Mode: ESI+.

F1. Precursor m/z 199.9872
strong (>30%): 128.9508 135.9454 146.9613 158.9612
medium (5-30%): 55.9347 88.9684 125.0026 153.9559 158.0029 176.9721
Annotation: Reads as inorganic or metal-containing ion. (p = 0.80). RT 1.2 min.

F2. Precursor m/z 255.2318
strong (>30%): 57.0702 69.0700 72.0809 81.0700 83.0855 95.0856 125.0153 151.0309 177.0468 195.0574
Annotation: The ion is C16H31O2+. (p = 1.00). RT 1.2 min.
Peaks: 95.0856 C7H11+; 83.0855 C6H11+; 81.0700 C6H9+; 69.0700 C5H9+; 57.0702 C4H9+

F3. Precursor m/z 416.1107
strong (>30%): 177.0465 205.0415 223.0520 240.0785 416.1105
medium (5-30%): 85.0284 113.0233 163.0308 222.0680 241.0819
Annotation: Ion formula probably C18H23ClNO8+. (p = 0.69). RT 1.2 min.
Chance of each structure for C18H22ClNO8 [M+H]+: NC1(c2ccccc2Cl)CCCC(OC2OC(C(=O)O)C(O)C(O)C2O)C1=O (in silico) (0.14); something else (0.86)
Peaks: 416.1105 C18H23ClNO8+ precursor; 240.0785 C12H15ClNO2+; 223.0520 C12H12ClO2+; 222.0680 C12H13ClNO+; 205.0415 C12H10ClO+; 177.0465 C11H10Cl+; 163.0308 C10H8Cl+; 113.0233 C5H5O3+; 85.0284 C4H5O2+

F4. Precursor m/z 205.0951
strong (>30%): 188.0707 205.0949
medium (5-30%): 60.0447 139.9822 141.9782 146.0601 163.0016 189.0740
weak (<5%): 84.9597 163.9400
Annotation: Low-mass fragments fit 60.0447 C2H6NO+. RT 1.2 min.

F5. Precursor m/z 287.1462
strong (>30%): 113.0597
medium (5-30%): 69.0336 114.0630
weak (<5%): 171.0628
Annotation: Candidate ion formulas, none certain: C12H24NaO6+ (79% of fragment height). Low-mass fragments fit 69.0336 C4H5O+. RT 1.2 min.

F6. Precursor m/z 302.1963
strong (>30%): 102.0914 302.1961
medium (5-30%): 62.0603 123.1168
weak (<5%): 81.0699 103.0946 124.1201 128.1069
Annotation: Tentatively CC1(C)CC(OC(=O)CCC(=O)O)CC(C)(C)N1CCO (C15H27NO5, [M+H]+). (p = 0.66). RT 1.2 min.
Chance of each structure for C15H27NO5 [M+H]+: CC1(C)CC(OC(=O)CCC(=O)O)CC(C)(C)N1CCO (0.66); CC1(C)CC(O)CC(C)(C)N1CCOC(=O)CCC(=O)O (0.05); CCON1C(C)(C)CC(OC(=O)CCC(=O)O)CC1(C)C (0.04); CC(O)N1C(C)(C)CC(OC(=O)CCC(=O)O)CC1(C)C (0.03); something else (0.22)
Peaks: 302.1961 C15H28NO5+ precursor; 123.1168 C9H15+; 102.0914 C5H12NO+; 81.0699 C6H9+; 62.0603 C2H8NO+

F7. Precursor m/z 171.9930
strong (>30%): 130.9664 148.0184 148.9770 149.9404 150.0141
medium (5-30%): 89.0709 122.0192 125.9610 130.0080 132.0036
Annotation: Reads as inorganic or metal-containing ion. (p = 0.80). RT 1.3 min.

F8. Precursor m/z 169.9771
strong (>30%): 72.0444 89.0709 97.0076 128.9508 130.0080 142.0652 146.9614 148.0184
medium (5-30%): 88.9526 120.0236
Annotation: Reads as inorganic or metal-containing ion. This scan alone may not settle the call. (p = 0.78). RT 1.3 min.

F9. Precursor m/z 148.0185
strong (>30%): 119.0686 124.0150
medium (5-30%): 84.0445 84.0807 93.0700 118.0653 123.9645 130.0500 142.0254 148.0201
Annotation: Ion formula probably C11H2N+. Possibly formed in the source. Some main peaks are unassigned, so the spectrum may be mixed. RT 1.3 min.

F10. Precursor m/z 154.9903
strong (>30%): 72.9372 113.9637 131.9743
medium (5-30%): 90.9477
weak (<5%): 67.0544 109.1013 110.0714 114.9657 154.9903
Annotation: Reads as inorganic or metal-containing ion. (p = 0.80). RT 1.3 min.

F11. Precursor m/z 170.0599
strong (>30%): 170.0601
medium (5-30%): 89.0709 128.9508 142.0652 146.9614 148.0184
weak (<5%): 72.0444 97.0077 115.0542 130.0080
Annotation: The ion is C11H8NO+. RT 1.3 min.

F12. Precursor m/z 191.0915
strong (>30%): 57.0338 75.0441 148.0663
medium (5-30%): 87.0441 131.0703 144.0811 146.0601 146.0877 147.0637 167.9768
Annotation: Likely formula C8H14O5 ([M+H]+, ion C8H15O5+). (p = 0.74). RT 1.3 min.
Peaks: 131.0703 C6H11O3+ (C2H4O2 lost); 87.0441 C4H7O2+; 75.0441 C3H7O2+; 57.0338 C3H5O+

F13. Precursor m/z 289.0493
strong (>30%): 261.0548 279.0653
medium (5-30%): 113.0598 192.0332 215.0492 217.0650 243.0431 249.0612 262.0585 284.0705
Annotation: Mass differences fit CO to 261.0548. Low-mass fragments fit 113.0598 C6H9O2+. RT 1.3 min.

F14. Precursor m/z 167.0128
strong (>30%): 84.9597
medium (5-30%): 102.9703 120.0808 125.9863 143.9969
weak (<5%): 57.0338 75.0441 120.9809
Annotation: Reads as inorganic or metal-containing ion. (p = 0.80). RT 1.4 min.

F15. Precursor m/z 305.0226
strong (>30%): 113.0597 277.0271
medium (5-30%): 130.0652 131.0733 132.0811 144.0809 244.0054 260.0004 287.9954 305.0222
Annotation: Probably not a sample metabolite as such: iron adduct ion, FeC12H13N2O4+. (p = 0.62). RT 1.4 min.

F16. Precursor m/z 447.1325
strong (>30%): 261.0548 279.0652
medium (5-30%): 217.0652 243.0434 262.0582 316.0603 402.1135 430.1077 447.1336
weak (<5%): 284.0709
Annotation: Candidate ion formulas, none certain: C20H23N4O6S+ (82% of fragment height). Under C20H23N4O6S+: assigned ions: 430.1077 C20H20N3O6S+, 402.1135 C19H20N3O5S+. RT 1.4 min.

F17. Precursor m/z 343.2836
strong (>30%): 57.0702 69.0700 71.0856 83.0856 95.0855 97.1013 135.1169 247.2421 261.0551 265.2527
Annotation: [M+H]+ of C20H38O4; a weak lead is 9-acetyloxyoctadecanoic acid, CCCCCCCCCC(CCCCCCCC(=O)O)OC(C)=O or something close to it. Class: Fatty Acyls. (p = 0.52). RT 1.4 min.
Chance of each structure for C20H38O4 [M+H]+: 9-acetyloxyoctadecanoic acid, CCCCCCCCCC(CCCCCCCC(=O)O)OC(C)=O (0.05); 12-acetyloxyoctadecanoic acid, CCCCCCC(CCCCCCCCCCC(=O)O)OC(C)=O (0.05); 8-acetyloxyoctadecanoic acid, CCCCCCCCCCC(CCCCCCC(=O)O)OC(C)=O (0.05); 10-acetyloxyoctadecanoic acid, CCCCCCCCC(CCCCCCCCC(=O)O)OC(C)=O (0.03); something else (0.82)
Peaks: 265.2527 C18H33O+ (C2H6O3 lost); 247.2421 C18H31+ (C2H8O4 lost); 135.1169 C10H15+; 97.1013 C7H13+; 95.0855 C7H11+; 83.0856 C6H11+; 71.0856 C5H11+; 69.0700 C5H9+; 57.0702 C4H9+

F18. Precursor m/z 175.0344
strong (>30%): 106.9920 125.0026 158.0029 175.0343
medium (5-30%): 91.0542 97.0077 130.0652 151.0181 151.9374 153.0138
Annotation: Unknown. RT 1.4 min.

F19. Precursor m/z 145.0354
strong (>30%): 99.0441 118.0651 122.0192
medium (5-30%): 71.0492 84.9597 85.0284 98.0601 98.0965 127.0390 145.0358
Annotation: Low-mass fragments fit 99.0441 C5H7O2+, 85.0284 C4H5O2+, 71.0492 C4H7O+. RT 1.4 min.

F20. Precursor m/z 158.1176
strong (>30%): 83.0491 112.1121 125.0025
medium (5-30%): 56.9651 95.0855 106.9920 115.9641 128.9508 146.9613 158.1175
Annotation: Likely formula C8H15NO2 ([M+H]+, ion C8H16NO2+). (p = 0.87). RT 1.4 min.
Chance of each structure for C8H15NO2 [M+H]+: 2-aminooct-5-enoic acid, CCC=CCCC(N)C(=O)O (0.49); something else (0.51)
Peaks: 158.1175 C8H16NO2+ precursor; 112.1121 C7H14N+ (CH2O2 lost); 95.0855 C7H11+ (CH5NO2 lost); 83.0491 C5H7O+ (C3H9NO lost)

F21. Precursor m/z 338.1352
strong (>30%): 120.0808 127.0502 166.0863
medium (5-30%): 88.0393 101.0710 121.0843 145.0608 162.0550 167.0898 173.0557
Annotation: [M+H]+ of C15H19N3O6; a weak lead is Gly-Asp-Phe, NCC(=O)NC(CC(=O)O)C(=O)NC(Cc1ccccc1)C(=O)O or something close to it. (p = 0.67). RT 1.4 min.
Chance of each structure for C15H19N3O6 [M+H]+: Gly-Asp-Phe, NCC(=O)NC(CC(=O)O)C(=O)NC(Cc1ccccc1)C(=O)O (0.67); something else (0.33)
Peaks: 173.0557 C6H9N2O4+; 166.0863 C9H12NO2+; 162.0550 C9H8NO2+; 145.0608 C5H9N2O3+; 127.0502 C5H7N2O2+; 120.0808 C8H10N+; 101.0710 C4H9N2O+; 88.0393 C3H6NO2+

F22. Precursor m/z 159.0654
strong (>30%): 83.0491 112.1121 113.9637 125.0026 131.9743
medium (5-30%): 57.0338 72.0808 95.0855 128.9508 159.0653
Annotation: Ion formula probably C7H11O4+. This scan alone may not settle the call. Some main peaks are unassigned, so the spectrum may be mixed. RT 1.4 min.

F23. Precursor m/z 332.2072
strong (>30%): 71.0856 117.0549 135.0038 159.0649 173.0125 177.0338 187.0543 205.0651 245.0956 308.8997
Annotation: Low-mass fragments fit 117.0549 C5H9O3+, 71.0856 C5H11+. RT 1.5 min.

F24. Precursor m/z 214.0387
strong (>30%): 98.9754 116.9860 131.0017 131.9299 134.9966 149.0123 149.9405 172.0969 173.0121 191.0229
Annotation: Probably not a sample metabolite as such: calcium adduct ion, CaC7H12NO4+. (p = 0.60). RT 1.5 min.

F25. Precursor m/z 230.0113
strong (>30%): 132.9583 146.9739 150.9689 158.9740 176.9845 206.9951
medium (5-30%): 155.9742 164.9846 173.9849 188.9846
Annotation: Reads as inorganic or metal-containing ion. (p = 0.80). RT 1.5 min.

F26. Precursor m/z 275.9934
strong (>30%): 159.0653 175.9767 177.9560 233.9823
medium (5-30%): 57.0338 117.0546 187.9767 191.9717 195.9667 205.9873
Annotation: Reads as inorganic or metal-containing ion. (p = 0.80). RT 1.5 min.

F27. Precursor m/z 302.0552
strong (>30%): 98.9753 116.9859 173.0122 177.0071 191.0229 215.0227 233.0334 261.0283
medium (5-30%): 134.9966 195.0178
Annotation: Reads as metal adduct ion. (p = 0.68). RT 1.5 min.

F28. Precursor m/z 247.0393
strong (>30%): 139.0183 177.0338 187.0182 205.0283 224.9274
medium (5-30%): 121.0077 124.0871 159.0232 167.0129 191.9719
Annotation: Mass differences fit C2H2O to 205.0283, C2H4O2 to 187.0182. RT 1.5 min.

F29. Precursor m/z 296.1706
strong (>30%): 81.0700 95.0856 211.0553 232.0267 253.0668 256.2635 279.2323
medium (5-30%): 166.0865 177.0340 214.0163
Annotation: Low-mass fragments fit 95.0856 C7H11+, 81.0700 C6H9+. RT 1.5 min.

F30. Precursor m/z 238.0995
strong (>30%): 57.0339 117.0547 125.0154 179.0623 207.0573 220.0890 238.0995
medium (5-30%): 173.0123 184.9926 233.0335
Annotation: The ion is C13H17ClNO+. RT 1.6 min.

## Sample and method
Organism or sample type: Baboon
Instrument: Q Exactive
Study design: Untargeted LC-MS/MS profiling of baboon blood samples run in positive mode with a pooled QC.
Preparation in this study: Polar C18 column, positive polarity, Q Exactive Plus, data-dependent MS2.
This injection: material: blood; method: Polar C18, positive polarity, Q Exactive Plus, ddMS2
Data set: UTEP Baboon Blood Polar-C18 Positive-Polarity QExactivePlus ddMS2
